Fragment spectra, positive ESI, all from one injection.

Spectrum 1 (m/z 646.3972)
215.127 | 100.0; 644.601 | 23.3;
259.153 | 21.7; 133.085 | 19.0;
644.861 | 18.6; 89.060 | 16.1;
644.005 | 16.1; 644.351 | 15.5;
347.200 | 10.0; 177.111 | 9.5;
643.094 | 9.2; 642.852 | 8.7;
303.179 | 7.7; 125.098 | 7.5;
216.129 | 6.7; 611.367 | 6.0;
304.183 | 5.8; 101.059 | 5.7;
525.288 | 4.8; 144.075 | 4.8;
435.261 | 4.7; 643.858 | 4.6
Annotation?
By mass alone: 101.059 C5H9O2+, 89.060 C4H9O2+. RT 4.6 min.

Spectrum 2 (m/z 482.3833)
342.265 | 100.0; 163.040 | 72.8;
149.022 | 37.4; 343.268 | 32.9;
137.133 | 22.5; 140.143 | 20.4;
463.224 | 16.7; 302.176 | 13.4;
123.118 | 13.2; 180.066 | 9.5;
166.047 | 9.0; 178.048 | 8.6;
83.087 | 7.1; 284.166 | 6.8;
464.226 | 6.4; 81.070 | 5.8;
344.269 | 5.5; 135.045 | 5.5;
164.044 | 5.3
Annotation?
By mass alone: 140.143 C9H18N+, 137.133 C10H17+, 81.070 C6H9+. RT 5.5 min.

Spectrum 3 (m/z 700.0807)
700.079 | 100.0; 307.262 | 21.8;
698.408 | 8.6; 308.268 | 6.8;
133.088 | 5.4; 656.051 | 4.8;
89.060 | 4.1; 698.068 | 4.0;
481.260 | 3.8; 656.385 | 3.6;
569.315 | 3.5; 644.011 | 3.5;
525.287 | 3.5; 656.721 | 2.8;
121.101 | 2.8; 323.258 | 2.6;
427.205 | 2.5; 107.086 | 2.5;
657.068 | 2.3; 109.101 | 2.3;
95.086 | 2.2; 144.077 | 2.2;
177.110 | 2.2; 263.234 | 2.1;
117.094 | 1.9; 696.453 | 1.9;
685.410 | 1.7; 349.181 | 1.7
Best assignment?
By mass alone: 121.101 C9H13+, 109.101 C8H13+, 107.086 C8H11+, 95.086 C7H11+, 89.060 C4H9O2+. RT 6.4 min.

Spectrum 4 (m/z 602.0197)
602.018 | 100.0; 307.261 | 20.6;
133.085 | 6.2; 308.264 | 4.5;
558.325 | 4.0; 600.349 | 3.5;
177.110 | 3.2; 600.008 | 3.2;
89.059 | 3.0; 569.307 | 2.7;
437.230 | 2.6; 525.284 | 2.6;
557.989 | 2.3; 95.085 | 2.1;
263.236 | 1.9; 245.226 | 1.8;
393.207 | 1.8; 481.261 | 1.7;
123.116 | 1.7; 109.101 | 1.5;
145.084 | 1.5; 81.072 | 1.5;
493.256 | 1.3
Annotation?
By mass alone: 109.101 C8H13+, 95.085 C7H11+, 89.059 C4H9O2+. RT 6.5 min.

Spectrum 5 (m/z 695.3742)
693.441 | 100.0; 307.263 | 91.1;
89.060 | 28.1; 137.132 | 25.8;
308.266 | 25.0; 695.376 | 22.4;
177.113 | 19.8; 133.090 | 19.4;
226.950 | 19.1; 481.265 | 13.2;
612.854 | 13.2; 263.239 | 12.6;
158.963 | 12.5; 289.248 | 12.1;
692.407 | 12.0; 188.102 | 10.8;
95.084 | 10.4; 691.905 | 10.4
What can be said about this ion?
By mass alone: 137.132 C10H17+, 89.060 C4H9O2+. RT 6.7 min.

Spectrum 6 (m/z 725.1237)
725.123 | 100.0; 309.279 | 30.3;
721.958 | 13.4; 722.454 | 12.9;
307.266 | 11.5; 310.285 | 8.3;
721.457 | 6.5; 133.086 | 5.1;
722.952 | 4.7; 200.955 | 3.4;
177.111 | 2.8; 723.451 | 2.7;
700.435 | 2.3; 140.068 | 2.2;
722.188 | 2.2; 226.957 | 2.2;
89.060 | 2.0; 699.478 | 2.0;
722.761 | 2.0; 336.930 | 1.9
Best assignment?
By mass alone: 133.086 C6H13O3+, 89.060 C4H9O2+. RT 8.4 min.

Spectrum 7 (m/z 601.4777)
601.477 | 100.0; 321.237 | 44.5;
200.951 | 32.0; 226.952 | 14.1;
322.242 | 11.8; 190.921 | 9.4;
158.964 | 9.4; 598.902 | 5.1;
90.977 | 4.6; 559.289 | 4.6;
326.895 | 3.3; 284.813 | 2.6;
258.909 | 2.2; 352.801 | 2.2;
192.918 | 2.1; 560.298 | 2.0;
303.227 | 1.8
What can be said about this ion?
Tentative composition C36H66NaO5+. A better scan would help confirm this. RT 9.7 min.

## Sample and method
Source given for the study: Marine Sediment
MS platform: impact
Study design: Marine reef sediment samples were extracted with methanol and profiled by untargeted LC-MS/MS for a molecular networking survey. No experimental treatment groups are defined; samples are environmental sediments with solvent blanks and standard mixes.
Extract: 50% methanol
Material: marine reef sediment
Method: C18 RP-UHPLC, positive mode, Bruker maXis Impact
Title: SEED Sediment Samples Dec 2018
Tags: Marine Sediment, Reef, Soil
